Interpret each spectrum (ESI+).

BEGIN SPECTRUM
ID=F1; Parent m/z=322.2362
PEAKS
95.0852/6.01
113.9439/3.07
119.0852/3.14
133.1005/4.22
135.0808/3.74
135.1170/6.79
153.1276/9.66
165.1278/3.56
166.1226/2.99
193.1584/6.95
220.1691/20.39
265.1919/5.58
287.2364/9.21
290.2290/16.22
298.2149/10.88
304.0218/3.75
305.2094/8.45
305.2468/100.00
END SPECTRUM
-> Tentative composition C19H32NO3+. Eluted at 10.6 min.

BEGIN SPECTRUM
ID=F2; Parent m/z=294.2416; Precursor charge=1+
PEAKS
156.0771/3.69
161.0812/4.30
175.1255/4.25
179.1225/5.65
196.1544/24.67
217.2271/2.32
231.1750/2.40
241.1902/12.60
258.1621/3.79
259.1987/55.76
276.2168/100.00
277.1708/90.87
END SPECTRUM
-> Composition C18H32NO2+; not identified further. This scan alone may not settle the call. Some main peaks are unassigned, so the spectrum may be mixed. Eluted at 10.6 min.

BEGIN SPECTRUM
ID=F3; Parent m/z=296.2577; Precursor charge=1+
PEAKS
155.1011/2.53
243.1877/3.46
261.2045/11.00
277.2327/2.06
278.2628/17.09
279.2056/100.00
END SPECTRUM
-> Tentative composition C18H34NO2+. This scan alone may not settle the call. Some main peaks are unassigned, so the spectrum may be mixed. Eluted at 10.5 min.

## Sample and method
Source: Mus musculus
Acquired on: LTQ Orbitrap Velos
Preparation in this study: MPLEx chloroform/methanol extraction of homogenized cortex, lipid phase analysed by reversed-phase LC-MS/MS (C18 HSS T3 150 mm column), positive mode, LTQ Orbitrap Velos.
Study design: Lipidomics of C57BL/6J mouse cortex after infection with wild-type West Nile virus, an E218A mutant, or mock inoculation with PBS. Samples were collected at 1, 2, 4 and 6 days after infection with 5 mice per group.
Extract: MPLEx chloroform/methanol, lipid phase
Material: brain cortex
Time: 6 days
Method: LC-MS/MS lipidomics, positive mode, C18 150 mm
Strain: C57BL/6J
Treatment: wild-type West Nile virus
Data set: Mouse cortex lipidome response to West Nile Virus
